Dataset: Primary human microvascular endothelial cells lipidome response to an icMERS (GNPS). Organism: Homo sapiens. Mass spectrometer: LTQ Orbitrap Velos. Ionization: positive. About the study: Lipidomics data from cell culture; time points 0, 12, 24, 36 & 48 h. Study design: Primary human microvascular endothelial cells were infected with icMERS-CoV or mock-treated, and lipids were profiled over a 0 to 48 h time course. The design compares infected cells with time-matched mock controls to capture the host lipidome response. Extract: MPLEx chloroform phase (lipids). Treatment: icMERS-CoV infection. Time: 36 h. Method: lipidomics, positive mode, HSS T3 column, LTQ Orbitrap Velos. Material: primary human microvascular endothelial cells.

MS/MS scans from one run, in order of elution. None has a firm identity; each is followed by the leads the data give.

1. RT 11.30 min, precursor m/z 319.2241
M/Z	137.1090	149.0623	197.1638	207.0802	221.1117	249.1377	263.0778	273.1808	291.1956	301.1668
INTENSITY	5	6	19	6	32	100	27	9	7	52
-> Ion formula probably C18H32NaO3+. This scan alone may not settle the call. Some main peaks are unassigned, so the spectrum may be mixed.

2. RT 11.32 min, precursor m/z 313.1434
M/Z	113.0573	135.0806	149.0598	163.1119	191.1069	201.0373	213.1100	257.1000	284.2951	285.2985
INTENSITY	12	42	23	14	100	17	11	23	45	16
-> Small ions: 163.1119 C11H15O+, 135.0806 C9H11O+.

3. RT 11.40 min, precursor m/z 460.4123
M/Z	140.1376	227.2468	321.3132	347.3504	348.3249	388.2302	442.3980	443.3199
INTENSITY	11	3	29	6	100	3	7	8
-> Formula candidates: C30H54NO2+, score 0.41.

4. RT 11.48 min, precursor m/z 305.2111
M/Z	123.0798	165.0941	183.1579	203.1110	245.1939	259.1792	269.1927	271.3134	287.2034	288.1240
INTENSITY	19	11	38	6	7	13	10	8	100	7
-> Likely formula C19H28O3 ([M+H]+, ion C19H29O3+).

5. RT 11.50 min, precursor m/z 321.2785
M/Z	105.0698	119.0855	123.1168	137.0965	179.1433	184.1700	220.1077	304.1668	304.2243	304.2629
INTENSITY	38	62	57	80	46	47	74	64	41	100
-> Ion formula probably C21H37O2+.

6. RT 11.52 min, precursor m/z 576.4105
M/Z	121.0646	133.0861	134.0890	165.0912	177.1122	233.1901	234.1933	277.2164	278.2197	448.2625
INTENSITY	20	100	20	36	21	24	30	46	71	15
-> [M+NH4]+ of C30H54O9; a weak lead is Anapoe-X-114, CC(C)(C)CC(C)(C)c1ccc(OCCOCCOCCOCCOCCOCCOCCOCCO)cc1 or something close to it.
Candidates for C30H54O9 [M+NH4]+, with the chance of each: Anapoe-X-114, CC(C)(C)CC(C)(C)c1ccc(OCCOCCOCCOCCOCCOCCOCCOCCO)cc1: 0.47; CCCCCCCCc1ccc(OCCOCCOCCOCCOCCOCCOCCOCCO)cc1: 0.08; something else: 0.45

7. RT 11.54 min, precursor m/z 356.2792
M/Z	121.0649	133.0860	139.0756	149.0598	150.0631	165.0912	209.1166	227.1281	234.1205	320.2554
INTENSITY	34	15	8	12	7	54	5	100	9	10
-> [M+NH4]+ of C20H34O4; best candidate, uncertain: CC(C)(C)CC(C)(C)c1ccc(OCCOCCOCCO)cc1.
Candidates for C20H34O4 [M+NH4]+, with the chance of each: CC(C)(C)CC(C)(C)c1ccc(OCCOCCOCCO)cc1: 0.50; CCCCCC(C)(C)c1ccc(OCCOCCOCCO)cc1: 0.06; something else: 0.44

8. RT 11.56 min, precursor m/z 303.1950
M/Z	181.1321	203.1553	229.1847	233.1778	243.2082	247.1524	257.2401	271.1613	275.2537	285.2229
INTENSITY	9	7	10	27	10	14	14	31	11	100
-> Ion formula C19H27O3+; adduct and structure open. This scan alone may not settle the call. Some main peaks are unassigned, so the spectrum may be mixed.

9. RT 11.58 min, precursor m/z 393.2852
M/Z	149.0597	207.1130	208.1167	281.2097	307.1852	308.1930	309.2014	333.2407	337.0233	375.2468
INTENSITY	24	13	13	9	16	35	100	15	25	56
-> Unassigned.

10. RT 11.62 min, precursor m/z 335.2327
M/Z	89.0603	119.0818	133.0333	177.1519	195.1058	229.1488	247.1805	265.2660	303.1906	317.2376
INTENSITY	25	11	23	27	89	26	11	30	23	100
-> Ion formula probably C19H31N2O3+. Some main peaks are unassigned, so the spectrum may be mixed.

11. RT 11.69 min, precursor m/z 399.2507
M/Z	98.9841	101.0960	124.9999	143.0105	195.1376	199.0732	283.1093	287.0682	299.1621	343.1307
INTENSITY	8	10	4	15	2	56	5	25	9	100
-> Ion formula C18H40O7P+; adduct and structure open. Some main peaks are unassigned, so the spectrum may be mixed.

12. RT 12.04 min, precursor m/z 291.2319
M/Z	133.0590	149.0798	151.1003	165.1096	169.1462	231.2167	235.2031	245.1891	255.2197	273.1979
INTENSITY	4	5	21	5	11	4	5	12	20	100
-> Ion formula C19H31O2+; adduct and structure open. This scan alone may not settle the call. Some main peaks are unassigned, so the spectrum may be mixed.

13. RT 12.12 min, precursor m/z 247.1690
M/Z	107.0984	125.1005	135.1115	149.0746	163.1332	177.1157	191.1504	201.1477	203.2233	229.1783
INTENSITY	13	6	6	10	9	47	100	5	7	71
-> Ion formula C16H23O2+; adduct and structure open. This scan alone may not settle the call. Some main peaks are unassigned, so the spectrum may be mixed.

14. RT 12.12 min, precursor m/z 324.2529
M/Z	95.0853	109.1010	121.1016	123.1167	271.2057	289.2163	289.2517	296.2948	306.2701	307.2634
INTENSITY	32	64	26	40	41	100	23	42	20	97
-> Ion formula probably C19H34NO3+.

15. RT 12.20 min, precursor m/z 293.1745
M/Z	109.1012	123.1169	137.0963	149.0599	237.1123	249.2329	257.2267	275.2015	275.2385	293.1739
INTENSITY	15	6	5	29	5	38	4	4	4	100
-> Ion formula probably C17H25O4+.

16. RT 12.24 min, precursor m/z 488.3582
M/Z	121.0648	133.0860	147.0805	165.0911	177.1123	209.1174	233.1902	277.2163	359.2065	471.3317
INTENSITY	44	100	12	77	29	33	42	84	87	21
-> Likely CC(C)(C)CC(C)(C)c1ccc(OCCOCCOCCOCCOCCOCCO)cc1 (C26H46O7, [M+NH4]+). Likely class: Benzene and substituted derivatives.
Candidates for C26H46O7 [M+NH4]+, with the chance of each: CC(C)(C)CC(C)(C)c1ccc(OCCOCCOCCOCCOCCOCCO)cc1: 0.73; something else: 0.27

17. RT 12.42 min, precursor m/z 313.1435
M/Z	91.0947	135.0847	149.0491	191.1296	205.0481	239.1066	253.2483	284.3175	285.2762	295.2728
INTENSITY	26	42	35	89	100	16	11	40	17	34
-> Ion formula C19H21O4+; adduct and structure open. This scan alone may not settle the call.

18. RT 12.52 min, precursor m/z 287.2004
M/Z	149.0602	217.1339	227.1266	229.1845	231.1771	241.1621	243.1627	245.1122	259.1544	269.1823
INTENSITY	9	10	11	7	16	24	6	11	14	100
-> Ion formula C19H27O2+; adduct and structure open. This scan alone may not settle the call. Some main peaks are unassigned, so the spectrum may be mixed.

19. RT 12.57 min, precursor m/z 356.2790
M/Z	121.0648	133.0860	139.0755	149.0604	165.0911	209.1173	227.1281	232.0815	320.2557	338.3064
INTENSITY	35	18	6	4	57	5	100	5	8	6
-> [M+NH4]+ of C20H34O4; best candidate, uncertain: CC(C)(C)CC(C)(C)c1ccc(OCCOCCOCCO)cc1.
Candidates for C20H34O4 [M+NH4]+, with the chance of each: CC(C)(C)CC(C)(C)c1ccc(OCCOCCOCCO)cc1: 0.52; CCCCCC(C)(C)c1ccc(OCCOCCOCCO)cc1: 0.06; something else: 0.42

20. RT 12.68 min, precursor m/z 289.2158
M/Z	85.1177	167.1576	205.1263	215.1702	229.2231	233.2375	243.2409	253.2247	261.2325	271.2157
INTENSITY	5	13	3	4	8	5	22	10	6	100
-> Ion formula C19H29O2+; adduct and structure open. This scan alone may not settle the call. Some main peaks are unassigned, so the spectrum may be mixed.

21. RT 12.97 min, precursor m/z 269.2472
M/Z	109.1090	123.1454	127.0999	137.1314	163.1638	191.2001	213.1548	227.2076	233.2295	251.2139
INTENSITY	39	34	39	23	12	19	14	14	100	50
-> Ion formula C17H33O2+; adduct and structure open. This scan alone may not settle the call. Some main peaks are unassigned, so the spectrum may be mixed.

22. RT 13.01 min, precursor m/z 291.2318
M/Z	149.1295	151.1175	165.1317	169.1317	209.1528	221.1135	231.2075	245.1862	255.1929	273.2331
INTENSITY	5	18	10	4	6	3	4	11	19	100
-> Ion formula C19H31O2+; adduct and structure open. This scan alone may not settle the call. Some main peaks are unassigned, so the spectrum may be mixed.

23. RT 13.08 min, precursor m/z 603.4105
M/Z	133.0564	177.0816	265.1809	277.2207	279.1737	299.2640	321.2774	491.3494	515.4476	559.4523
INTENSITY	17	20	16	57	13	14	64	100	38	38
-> Ion formula probably C32H59O10+. This scan alone may not settle the call. Some main peaks are unassigned, so the spectrum may be mixed.

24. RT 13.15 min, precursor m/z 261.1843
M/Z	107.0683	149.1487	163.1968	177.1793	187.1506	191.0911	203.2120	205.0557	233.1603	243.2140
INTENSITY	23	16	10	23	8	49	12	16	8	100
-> Ion formula C17H25O2+; adduct and structure open. This scan alone may not settle the call. Some main peaks are unassigned, so the spectrum may be mixed.

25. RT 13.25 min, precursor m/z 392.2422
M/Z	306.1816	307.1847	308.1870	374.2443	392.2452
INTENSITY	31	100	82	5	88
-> Ion formula probably C22H34NO5+. This scan alone may not settle the call.

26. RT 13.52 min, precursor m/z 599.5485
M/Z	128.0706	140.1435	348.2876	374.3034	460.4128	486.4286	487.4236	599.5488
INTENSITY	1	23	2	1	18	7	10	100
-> Likely formula C35H66N8 ([M+H]+, ion C35H67N8+).
Candidates for C35H66N8 [M+H]+, with the chance of each: CC(C)(C)CC(C)(C)Nc1nc2nc(n1)N(C1CC(C)(C)NC(C)(C)C1)CCCCCCN2C1CC(C)(C)NC(C)(C)C1: 0.25; Cc1nc(NC2CCCCC2)nc(N(CCCCCCN(C)C2CC(C)(C)NC(C)(C)C2)C2CC(C)(C)NC(C)(C)C2)n1: 0.06; something else: 0.69

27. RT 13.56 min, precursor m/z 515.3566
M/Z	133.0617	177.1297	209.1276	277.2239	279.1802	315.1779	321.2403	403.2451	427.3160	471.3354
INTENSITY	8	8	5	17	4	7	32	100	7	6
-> Ion formula C28H51O8+; adduct and structure open. This scan alone may not settle the call. Some main peaks are unassigned, so the spectrum may be mixed.

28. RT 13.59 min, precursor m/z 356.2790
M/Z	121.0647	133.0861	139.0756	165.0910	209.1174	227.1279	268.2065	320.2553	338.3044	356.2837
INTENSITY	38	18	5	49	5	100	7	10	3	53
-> Formula candidates: C20H38NO4+, score 0.89. Small ions: 133.0861 C6H13O3+, 121.0647 C8H9O+. Often a marker: 133.0861 (polyethylene glycol unit); isomers are possible.

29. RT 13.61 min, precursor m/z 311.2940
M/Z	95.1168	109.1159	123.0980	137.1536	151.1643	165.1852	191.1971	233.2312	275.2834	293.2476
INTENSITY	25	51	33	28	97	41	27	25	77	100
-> Ion formula probably C20H39O2+. Some main peaks are unassigned, so the spectrum may be mixed.

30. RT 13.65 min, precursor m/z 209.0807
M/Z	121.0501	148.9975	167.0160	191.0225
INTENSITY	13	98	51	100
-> Reads as calcium adduct ion (CaC5H17N2O4+).

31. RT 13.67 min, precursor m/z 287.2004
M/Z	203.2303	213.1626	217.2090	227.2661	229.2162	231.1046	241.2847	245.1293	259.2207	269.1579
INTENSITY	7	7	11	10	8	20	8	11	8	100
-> Ion formula C19H27O2+; adduct and structure open. This scan alone may not settle the call. Some main peaks are unassigned, so the spectrum may be mixed.

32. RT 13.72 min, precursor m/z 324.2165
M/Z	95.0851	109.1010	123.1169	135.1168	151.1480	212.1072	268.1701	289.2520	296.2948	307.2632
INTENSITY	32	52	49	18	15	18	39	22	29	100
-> Ion formula probably C18H30NO4+.

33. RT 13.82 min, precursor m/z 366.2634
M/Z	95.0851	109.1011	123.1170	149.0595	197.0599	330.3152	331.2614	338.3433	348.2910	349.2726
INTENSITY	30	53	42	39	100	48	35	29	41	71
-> Ion formula C21H36NO4+; adduct and structure open.

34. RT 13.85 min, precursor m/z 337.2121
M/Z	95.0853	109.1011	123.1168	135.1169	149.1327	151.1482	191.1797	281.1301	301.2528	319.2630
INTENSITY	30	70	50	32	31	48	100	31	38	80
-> Small ions: 151.1482 C11H19+, 123.1168 C9H15+, 109.1011 C8H13+.
